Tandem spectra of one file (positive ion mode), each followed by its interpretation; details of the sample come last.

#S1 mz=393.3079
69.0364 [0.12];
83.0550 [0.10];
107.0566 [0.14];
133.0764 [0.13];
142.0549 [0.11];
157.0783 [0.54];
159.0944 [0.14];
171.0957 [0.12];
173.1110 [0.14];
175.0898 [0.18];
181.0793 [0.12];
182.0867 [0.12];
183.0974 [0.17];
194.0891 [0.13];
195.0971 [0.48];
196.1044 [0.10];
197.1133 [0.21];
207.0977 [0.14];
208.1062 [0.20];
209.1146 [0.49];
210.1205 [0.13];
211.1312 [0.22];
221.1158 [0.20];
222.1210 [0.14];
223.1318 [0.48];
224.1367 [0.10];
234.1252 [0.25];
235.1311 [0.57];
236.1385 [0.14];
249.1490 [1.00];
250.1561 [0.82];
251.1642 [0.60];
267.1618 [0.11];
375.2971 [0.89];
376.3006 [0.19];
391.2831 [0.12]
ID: Neutral losses: H2O to 375.2971. Small ions: 133.0764 C8H9N2+. tR 5.5 min.

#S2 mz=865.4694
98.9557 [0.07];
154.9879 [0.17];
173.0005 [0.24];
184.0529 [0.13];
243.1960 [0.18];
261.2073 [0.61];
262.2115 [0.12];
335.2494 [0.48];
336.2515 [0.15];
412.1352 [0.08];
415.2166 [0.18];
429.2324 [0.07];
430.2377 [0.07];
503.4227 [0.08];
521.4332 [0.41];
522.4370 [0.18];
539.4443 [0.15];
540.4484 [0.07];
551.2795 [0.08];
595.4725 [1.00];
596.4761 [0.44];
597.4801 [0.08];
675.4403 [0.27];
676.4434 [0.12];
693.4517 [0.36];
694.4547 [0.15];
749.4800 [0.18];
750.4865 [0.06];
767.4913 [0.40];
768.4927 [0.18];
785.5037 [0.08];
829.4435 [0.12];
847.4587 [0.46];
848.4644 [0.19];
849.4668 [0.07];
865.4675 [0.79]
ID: Neutral losses: H2O to 847.4587, 2 H2O to 829.4435, H3PO4 to 767.4913. tR 4.3 min.

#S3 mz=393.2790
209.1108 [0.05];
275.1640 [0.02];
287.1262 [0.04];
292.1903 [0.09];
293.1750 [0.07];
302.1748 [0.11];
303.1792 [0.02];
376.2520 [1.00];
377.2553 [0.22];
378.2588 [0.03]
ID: Tentative formulas, best first: C19H41N2O4S+ (score 0.50, explains 36%). Neutral losses: NH3 to 376.2520. tR 4.4 min.

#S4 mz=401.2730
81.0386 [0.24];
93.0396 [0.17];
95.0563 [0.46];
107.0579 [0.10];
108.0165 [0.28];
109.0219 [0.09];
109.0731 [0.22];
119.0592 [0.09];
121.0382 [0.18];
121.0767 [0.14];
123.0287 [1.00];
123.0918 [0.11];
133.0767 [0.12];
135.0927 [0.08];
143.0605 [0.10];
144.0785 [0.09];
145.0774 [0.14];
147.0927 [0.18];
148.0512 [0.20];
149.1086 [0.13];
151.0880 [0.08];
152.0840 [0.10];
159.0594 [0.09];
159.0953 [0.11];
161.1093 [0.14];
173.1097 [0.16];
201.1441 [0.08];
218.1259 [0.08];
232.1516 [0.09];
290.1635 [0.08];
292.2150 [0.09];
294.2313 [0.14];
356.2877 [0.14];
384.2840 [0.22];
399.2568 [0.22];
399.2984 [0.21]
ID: Small ions: 143.0605 C9H7N2+, 123.0918 C7H11N2+. tR 5.6 min.

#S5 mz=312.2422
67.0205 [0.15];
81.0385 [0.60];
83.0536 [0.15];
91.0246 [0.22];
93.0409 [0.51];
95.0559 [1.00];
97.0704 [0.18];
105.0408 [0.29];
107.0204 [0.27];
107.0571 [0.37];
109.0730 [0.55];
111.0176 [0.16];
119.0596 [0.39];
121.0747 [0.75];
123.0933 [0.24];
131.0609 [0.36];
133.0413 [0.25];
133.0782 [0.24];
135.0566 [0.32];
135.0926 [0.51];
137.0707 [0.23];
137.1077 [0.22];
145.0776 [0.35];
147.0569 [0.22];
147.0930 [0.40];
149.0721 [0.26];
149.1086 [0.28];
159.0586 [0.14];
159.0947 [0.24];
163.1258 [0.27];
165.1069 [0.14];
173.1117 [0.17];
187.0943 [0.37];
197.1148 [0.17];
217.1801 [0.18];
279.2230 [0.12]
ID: Small ions: 137.1077 C8H13N2+, 119.0596 C7H7N2+. tR 5.5 min.

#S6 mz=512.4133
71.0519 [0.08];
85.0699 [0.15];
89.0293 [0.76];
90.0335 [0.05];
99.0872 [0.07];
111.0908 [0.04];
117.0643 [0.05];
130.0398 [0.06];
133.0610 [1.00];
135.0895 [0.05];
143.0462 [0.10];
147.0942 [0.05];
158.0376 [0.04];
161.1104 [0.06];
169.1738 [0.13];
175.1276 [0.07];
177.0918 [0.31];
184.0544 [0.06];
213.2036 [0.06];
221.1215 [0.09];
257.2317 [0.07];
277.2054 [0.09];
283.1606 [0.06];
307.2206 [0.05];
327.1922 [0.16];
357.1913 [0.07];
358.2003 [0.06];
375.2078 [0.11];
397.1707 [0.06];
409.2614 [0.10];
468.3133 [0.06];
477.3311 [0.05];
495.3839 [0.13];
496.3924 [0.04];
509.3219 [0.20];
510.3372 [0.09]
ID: Neutral losses: NH3 to 495.3839. Small ions: 130.0398 C7H4N3+. tR 5.6 min.

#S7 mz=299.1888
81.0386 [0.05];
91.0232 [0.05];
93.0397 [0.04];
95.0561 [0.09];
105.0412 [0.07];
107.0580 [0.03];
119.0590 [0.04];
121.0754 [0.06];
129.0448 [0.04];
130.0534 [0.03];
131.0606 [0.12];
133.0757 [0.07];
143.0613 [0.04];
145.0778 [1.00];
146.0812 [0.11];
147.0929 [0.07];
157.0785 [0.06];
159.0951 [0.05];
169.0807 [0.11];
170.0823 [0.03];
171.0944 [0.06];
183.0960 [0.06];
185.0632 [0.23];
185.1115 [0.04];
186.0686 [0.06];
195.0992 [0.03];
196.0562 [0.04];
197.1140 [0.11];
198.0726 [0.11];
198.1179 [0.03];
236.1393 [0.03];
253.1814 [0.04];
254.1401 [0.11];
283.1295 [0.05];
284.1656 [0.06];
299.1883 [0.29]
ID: Small ions: 131.0606 C8H7N2+, 121.0754 C7H9N2+. tR 4.4 min.

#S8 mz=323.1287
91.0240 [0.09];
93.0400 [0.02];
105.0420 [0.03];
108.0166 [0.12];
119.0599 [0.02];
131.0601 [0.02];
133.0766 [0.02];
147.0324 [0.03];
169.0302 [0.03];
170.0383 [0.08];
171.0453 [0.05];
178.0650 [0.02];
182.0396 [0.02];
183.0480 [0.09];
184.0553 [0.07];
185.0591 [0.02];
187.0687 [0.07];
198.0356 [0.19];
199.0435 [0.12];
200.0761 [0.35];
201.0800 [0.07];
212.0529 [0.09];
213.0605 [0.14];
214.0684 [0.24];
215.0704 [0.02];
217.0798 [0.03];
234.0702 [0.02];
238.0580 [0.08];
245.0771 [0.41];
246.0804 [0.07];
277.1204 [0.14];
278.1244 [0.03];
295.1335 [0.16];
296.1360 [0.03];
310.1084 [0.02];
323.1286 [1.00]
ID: Neutral losses: CO to 295.1335. Small ions: 131.0601 C8H7N2+, 119.0599 C7H7N2+. tR 4.3 min.

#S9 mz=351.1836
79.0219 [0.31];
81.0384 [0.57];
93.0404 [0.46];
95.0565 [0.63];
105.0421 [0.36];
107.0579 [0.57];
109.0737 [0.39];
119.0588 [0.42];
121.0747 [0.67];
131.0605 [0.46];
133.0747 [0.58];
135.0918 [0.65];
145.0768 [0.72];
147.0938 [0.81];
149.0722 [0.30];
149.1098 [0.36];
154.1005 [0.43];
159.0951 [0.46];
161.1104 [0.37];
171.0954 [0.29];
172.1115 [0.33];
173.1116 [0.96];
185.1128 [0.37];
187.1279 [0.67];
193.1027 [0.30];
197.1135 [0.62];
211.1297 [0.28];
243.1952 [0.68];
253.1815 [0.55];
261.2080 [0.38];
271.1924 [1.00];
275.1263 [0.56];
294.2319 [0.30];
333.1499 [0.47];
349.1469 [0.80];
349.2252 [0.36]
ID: Small ions: 172.1115 C12H14N+, 135.0918 C8H11N2+, 131.0605 C8H7N2+. tR 4.6 min.

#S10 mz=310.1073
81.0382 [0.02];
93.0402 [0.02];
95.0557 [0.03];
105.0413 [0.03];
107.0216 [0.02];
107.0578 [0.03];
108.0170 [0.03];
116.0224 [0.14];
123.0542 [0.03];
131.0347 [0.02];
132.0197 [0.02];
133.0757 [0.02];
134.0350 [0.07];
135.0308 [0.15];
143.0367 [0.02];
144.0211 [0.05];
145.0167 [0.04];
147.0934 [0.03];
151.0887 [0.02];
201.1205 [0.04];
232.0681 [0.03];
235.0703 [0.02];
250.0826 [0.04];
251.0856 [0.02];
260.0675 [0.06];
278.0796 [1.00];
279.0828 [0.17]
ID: Ion formula probably C18H16NO4+. tR 4.5 min.

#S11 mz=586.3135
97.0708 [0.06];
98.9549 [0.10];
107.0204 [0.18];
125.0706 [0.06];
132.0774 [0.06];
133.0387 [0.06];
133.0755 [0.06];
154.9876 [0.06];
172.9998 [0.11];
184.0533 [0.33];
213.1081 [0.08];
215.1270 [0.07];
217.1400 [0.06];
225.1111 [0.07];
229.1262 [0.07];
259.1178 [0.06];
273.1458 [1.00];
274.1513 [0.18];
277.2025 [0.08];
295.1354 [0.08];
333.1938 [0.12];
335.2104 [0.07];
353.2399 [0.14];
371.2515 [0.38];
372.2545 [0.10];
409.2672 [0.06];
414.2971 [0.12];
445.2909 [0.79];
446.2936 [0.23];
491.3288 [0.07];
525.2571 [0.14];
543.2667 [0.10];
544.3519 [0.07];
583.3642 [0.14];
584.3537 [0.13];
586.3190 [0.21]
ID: Neutral losses: C2H8NO4P to 445.2909. Small ions: 133.0755 C8H9N2+. tR 4.4 min.

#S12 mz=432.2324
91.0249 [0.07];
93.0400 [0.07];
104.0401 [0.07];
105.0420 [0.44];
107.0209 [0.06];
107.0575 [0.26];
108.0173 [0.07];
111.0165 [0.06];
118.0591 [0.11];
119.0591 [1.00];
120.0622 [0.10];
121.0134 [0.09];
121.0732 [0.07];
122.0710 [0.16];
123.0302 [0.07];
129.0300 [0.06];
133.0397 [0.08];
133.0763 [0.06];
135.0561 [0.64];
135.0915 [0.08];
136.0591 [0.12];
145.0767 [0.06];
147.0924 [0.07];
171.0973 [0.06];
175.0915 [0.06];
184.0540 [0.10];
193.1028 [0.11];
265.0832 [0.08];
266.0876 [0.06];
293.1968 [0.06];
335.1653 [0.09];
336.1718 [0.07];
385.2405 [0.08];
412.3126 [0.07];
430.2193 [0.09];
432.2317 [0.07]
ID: Small ions: 135.0915 C8H11N2+, 133.0763 C8H9N2+, 122.0710 C6H8N3+. tR 4.6 min.

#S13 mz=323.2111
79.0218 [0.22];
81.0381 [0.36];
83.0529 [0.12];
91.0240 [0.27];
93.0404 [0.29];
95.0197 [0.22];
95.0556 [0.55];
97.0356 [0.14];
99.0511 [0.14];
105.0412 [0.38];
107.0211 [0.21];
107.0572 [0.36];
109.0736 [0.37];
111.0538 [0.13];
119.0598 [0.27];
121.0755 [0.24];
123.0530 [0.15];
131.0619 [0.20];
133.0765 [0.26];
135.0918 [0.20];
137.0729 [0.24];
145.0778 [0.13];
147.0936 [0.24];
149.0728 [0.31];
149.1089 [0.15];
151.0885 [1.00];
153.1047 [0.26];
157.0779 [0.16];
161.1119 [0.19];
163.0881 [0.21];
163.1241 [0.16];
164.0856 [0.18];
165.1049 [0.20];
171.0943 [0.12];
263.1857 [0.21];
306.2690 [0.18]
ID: Small ions: 135.0918 C8H11N2+, 121.0755 C7H9N2+, 119.0598 C7H7N2+. tR 5.5 min.

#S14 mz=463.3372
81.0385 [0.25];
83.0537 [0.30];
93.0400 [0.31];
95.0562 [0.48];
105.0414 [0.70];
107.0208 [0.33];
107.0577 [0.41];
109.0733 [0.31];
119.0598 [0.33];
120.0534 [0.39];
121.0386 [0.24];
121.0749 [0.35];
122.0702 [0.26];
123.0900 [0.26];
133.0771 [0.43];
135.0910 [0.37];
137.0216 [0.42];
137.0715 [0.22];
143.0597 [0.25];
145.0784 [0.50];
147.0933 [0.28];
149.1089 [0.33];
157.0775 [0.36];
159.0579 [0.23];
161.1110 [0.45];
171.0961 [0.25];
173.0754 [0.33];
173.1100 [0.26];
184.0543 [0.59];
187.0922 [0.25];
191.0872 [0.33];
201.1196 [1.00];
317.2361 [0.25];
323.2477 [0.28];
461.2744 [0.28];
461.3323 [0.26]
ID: Small ions: 143.0597 C9H7N2+, 135.0910 C8H11N2+, 119.0598 C7H7N2+. tR 4.7 min.

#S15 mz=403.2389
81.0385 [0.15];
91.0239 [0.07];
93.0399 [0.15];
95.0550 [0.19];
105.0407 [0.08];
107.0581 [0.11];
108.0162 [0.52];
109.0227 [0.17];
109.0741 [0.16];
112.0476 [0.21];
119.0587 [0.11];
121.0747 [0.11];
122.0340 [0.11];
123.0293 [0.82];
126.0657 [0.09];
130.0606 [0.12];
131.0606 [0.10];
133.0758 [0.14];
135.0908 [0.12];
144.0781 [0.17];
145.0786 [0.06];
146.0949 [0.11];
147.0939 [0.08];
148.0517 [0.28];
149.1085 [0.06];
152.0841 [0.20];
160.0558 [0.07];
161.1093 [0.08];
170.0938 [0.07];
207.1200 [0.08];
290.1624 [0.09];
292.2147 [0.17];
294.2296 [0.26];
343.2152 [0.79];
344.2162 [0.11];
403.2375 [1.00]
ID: Small ions: 135.0908 C8H11N2+, 133.0758 C8H9N2+, 131.0606 C8H7N2+, 126.0657 C5H8N3O+. tR 5.6 min.

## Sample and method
Source: Agaricus buckmacadooi
Acquired on: impact HD
Run details: material: mushroom fruiting body tissue; setting: wild collected, mushroom festival, rural; extract: methanol
Title: Mount Pisgah Mushrooms 2019 Samples
MassIVE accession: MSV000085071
